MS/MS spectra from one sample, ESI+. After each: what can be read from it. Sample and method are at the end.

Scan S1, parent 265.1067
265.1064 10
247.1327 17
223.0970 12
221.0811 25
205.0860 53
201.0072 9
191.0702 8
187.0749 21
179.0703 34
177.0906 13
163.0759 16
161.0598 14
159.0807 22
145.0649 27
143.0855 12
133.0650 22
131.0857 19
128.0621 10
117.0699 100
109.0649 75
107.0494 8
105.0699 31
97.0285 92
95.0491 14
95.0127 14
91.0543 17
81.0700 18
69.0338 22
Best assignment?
Ion formula probably C14H17O5+. Estimated probability 0.89. Observed at 3.5 min.
Peak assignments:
- 69.0338 = C4H5O+
- 81.0700 = C6H9+
- 91.0543 = C7H7+
- 95.0127 = C5H3O2+
- 95.0491 = C6H7O+
- 97.0285 = C5H5O2+
- 105.0699 = C8H9+
- 107.0494 = C7H7O+
- 109.0649 = C7H9O+
- 117.0699 = C9H9+
- 131.0857 = C10H11+
- 133.0650 = C9H9O+
- 143.0855 = C11H11+
- 145.0649 = C10H9O+
- 159.0807 = C11H11O+
- 161.0598 = C10H9O2+
- 163.0759 = C10H11O2+
- 177.0906 = C11H13O2+ (loss of C3H4O3)
- 179.0703 = C10H11O3+ (loss of C4H6O2)
- 187.0749 = C12H11O2+ (loss of C2H6O3)
- 191.0702 = C11H11O3+ (loss of C3H6O2)
- 205.0860 = C12H13O3+ (loss of C2H4O2)
- 221.0811 = C12H13O4+ (loss of C2H4O)
- 223.0970 = C12H15O4+ (loss of C2H2O)
- 265.1064 = C14H17O5+ precursor

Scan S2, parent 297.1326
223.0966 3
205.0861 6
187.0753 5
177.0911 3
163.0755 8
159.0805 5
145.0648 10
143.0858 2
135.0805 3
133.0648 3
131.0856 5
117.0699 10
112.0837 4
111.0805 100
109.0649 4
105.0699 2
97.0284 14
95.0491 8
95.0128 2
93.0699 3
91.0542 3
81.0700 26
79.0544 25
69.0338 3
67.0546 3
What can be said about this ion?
Ion formula probably C15H21O6+. Estimated probability 0.69. Observed at 3.5 min.
Peak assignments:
- 79.0544 = C6H7+
- 81.0700 = C6H9+
- 95.0491 = C6H7O+
- 97.0284 = C5H5O2+
- 111.0805 = C7H11O+
- 117.0699 = C9H9+
- 131.0856 = C10H11+
- 145.0648 = C10H9O+
- 159.0805 = C11H11O+
- 163.0755 = C10H11O2+
- 187.0753 = C12H11O2+
- 205.0861 = C12H13O3+ (loss of C3H8O3)

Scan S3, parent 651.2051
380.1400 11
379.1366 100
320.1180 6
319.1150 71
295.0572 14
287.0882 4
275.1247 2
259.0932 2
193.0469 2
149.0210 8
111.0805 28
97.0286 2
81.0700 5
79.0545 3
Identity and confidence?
Small ions: 111.0805 C7H11O+. Tentative formulas, best first: C32H36NaO13+, score 0.28. Observed at 3.5 min.

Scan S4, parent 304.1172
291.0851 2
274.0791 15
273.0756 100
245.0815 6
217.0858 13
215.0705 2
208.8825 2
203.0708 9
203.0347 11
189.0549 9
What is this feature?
Ion formula probably C16H18NO5+. Estimated probability 0.77. Observed at 3.5 min.
Peak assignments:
- 189.0549 = C11H9O3+
- 203.0347 = C11H7O4+
- 203.0708 = C12H11O3+
- 217.0858 = C13H13O3+ (loss of C3H5NO2)
- 245.0815 = C14H13O4+ (loss of C2H5NO)
- 273.0756 = C15H13O5+ (loss of CH5N)

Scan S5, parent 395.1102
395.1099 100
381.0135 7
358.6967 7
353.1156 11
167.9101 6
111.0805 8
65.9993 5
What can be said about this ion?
Composition C17H24KO8+; not identified further. This ion alone may not settle the call. Observed at 3.5 min.

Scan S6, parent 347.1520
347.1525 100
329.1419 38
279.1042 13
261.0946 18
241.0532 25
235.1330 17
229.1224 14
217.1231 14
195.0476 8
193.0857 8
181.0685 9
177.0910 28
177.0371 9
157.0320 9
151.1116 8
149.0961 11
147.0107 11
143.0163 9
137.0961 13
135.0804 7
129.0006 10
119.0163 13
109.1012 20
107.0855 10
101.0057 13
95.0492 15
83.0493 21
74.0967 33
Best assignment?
Losses from the precursor: H2O to 329.1419. Small ions: 151.1116 C10H15O+, 149.0961 C10H13O+, 137.0961 C9H13O+, 135.0804 C9H11O+, 109.1012 C8H13+, 107.0855 C8H11+, 95.0492 C6H7O+, 83.0493 C5H7O+, 74.0967 C4H12N+. Observed at 3.5 min.

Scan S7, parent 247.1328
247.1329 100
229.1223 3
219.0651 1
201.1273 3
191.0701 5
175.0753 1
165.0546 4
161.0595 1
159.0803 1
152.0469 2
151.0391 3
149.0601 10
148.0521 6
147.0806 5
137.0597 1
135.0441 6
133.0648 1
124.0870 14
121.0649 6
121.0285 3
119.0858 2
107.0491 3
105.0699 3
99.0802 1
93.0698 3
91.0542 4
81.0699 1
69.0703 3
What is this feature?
Composition C15H19O3+; not identified further. Estimated probability 1.00. Observed at 3.5 min.
Peak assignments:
- 69.0703 = C5H9+
- 81.0699 = C6H9+
- 91.0542 = C7H7+
- 93.0698 = C7H9+
- 99.0802 = C6H11O+
- 105.0699 = C8H9+
- 107.0491 = C7H7O+
- 119.0858 = C9H11+
- 121.0285 = C7H5O2+
- 121.0649 = C8H9O+
- 133.0648 = C9H9O+
- 135.0441 = C8H7O2+
- 137.0597 = C8H9O2+
- 147.0806 = C10H11O+
- 148.0521 = C9H8O2+•
- 149.0601 = C9H9O2+ (loss of C6H10O)
- 151.0391 = C8H7O3+ (loss of C7H12)
- 152.0469 = C8H8O3+•
- 159.0803 = C11H11O+ (loss of C4H8O2)
- 161.0595 = C10H9O2+ (loss of C5H10O)
- 165.0546 = C9H9O3+ (loss of C6H10)
- 175.0753 = C11H11O2+ (loss of C4H8O)
- 191.0701 = C11H11O3+ (loss of C4H8)
- 201.1273 = C14H17O+ (loss of CH2O2)
- 229.1223 = C15H17O2+ (loss of H2O)
- 247.1329 = C15H19O3+ precursor

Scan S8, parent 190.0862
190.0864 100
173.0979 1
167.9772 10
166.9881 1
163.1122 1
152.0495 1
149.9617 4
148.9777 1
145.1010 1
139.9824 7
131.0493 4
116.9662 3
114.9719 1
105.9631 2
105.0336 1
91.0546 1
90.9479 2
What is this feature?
Small ions: 91.0546 C7H7+. Observed at 3.5 min.

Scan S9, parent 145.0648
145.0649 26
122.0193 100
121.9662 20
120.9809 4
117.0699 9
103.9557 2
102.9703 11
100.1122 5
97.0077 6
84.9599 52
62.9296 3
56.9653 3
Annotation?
Composition C10H9O+; not identified further. This ion alone may not settle the call. Some main peaks are unassigned, so the spectrum may be mixed. Observed at 3.6 min.

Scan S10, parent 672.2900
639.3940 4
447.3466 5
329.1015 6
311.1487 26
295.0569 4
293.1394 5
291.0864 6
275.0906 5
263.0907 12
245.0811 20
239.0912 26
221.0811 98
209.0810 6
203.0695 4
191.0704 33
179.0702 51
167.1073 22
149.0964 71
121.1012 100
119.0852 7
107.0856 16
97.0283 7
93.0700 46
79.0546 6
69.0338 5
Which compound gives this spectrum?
Small ions: 167.1073 C10H15O2+, 149.0964 C10H13O+, 121.1012 C9H13+, 119.0852 C9H11+, 107.0856 C8H11+, 97.0283 C5H5O2+, 93.0700 C7H9+, 79.0546 C6H7+, 69.0338 C4H5O+. Observed at 3.6 min.

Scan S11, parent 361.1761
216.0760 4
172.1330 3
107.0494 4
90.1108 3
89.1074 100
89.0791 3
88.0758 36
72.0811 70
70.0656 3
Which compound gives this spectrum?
Tentative formulas, best first: C19H25N2O5+, score 0.80. The first would be C19H24N2O5 as [M+H]+. Assuming C19H25N2O5+: peaks explained: 107.0494 C7H7O+, 89.1074 C4H13N2+, 88.0758 C4H10NO+, 72.0811 C4H10N+. Observed at 3.6 min.

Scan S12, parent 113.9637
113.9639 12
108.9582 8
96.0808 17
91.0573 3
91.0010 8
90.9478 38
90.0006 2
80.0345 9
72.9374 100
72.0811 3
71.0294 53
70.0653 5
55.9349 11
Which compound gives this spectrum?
Reads as iron adduct ion (FeC2H4NO+). Estimated probability 0.97. Observed at 3.7 min.

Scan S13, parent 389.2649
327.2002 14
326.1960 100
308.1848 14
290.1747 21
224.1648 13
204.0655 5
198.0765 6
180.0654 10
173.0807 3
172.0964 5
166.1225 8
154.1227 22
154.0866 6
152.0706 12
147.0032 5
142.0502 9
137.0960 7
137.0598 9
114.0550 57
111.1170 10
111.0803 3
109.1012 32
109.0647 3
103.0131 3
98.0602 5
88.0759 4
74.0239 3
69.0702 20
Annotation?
Tentative formulas, best first: C19H37N2O6+, score 0.63. The first would be C19H36N2O6 as [M+H]+. Assuming C19H37N2O6+: main product ions: 326.1960 C17H28NO5+, 308.1848 C17H26NO4+, 290.1747 C17H24NO3+, 224.1648 C13H22NO2+, 204.0655 C11H10NO3+, 198.0765 C9H12NO4+, 180.0654 C9H10NO3+, 172.0964 C8H14NO3+, 166.1225 C10H16NO+, 154.1227 C9H16NO+, 154.0866 C8H12NO2+, 152.0706 C8H10NO2+, 147.0032 C3H3N2O5+, 142.0502 C6H8NO3+, 137.0960 C9H13O+, 137.0598 C8H9O2+, 114.0550 C5H8NO2+, 111.1170 C8H15+, 109.1012 C8H13+, 98.0602 C5H8NO+, 69.0702 C5H9+. Observed at 3.7 min.

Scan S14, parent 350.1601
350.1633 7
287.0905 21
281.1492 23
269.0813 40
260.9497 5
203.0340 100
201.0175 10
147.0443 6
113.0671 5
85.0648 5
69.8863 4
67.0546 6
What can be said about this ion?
Tentatively CCOC(C)(C)C(O)COc1c2occc2cc2ccc(=O)oc12 (C18H20O6, [M+NH4]+). Likely class: Coumarins and derivatives. Estimated probability 0.55. Observed at 3.7 min.
Peak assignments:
- 67.0546 = C5H7+
- 85.0648 = C5H9O+
- 147.0443 = C9H7O2+
- 203.0340 = C11H7O4+
- 269.0813 = C16H13O4+ (loss of C2H11NO2)
- 287.0905 = C16H15O5+ (loss of C2H9NO)
- 350.1633 = C18H24NO6+ precursor
Ranked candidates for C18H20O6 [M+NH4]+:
- CCOC(C)(C)C(O)COc1c2occc2cc2ccc(=O)oc12 55%
- not listed 45%

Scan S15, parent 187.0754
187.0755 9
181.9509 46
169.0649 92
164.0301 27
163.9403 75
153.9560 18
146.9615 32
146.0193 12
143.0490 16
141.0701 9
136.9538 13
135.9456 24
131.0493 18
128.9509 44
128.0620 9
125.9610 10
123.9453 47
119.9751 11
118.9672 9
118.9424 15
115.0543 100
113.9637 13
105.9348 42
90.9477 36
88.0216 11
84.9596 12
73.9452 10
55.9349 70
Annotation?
Likely formula C12H10O2 ([M+H]+, ion C12H11O2+). Some main peaks are unassigned, so the spectrum may be mixed. Observed at 3.7 min.

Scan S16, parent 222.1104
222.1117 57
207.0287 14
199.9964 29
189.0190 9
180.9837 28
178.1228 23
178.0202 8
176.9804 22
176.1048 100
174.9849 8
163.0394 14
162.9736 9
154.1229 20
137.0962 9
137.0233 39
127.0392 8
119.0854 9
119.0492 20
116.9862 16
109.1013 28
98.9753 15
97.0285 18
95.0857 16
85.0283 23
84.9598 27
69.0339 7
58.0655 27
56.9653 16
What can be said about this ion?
Losses from the precursor: CH2O2 to 176.1048. Small ions: 154.1229 C9H16NO+, 137.0962 C9H13O+, 127.0392 C6H7O3+, 119.0854 C9H11+, 109.1013 C8H13+, 97.0285 C5H5O2+, 95.0857 C7H11+, 85.0283 C4H5O2+, 69.0339 C4H5O+, 58.0655 C3H8N+. Observed at 3.7 min.

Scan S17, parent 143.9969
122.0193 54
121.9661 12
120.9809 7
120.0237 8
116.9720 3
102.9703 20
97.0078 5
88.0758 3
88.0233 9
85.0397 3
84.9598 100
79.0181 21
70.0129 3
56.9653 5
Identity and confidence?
Reads as inorganic or metal-containing ion. This scan alone may not settle the call. Estimated probability 0.78. Observed at 3.7 min.

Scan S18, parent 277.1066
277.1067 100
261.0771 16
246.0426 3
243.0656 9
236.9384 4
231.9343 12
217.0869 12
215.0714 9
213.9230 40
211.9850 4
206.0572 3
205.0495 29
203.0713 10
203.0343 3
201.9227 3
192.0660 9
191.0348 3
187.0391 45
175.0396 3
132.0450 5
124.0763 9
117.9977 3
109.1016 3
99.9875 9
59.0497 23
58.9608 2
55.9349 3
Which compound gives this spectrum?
Likely formula C15H16O5 ([M+H]+, ion C15H17O5+). Estimated probability 0.83. Observed at 3.7 min.
Peak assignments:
- 59.0497 = C3H7O+
- 109.1016 = C8H13+
- 175.0396 = C10H7O3+
- 187.0391 = C11H7O3+ (loss of C4H10O2)
- 191.0348 = C10H7O4+ (loss of C5H10O)
- 203.0343 = C11H7O4+ (loss of C4H10O)
- 203.0713 = C12H11O3+ (loss of C3H6O2)
- 205.0495 = C11H9O4+ (loss of C4H8O)
- 217.0869 = C13H13O3+ (loss of C2H4O2)
- 243.0656 = C14H11O4+ (loss of CH6O)
- 277.1067 = C15H17O5+ precursor
Ranked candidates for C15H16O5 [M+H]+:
- COC1c2cc3ccc(=O)oc3cc2OC1C(C)(C)O (in silico) 13%
- COC1c2c(ccc3ccc(=O)oc23)OC1C(C)(C)O 3%
- not listed 84%

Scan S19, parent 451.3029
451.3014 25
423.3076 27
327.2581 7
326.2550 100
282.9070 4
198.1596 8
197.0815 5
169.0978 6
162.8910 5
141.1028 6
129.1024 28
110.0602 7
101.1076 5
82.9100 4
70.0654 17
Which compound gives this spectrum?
Losses from the precursor: CO to 423.3076. Small ions: 141.1028 C7H13N2O+, 129.1024 C6H13N2O+, 110.0602 C6H8NO+, 101.1076 C5H13N2+, 70.0654 C4H8N+. Commonly read as 70.0654 (proline immonium), though other structures fit. Tentative formulas, best first: C22H39N6O4+, score 0.16. Observed at 3.8 min.

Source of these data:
Instrument: Q-Exactive plus
Run type: standard
Dose: concentration level 1
Material: NIH standard mixture
Method: MS1 resolution 35K, TOP4
Project: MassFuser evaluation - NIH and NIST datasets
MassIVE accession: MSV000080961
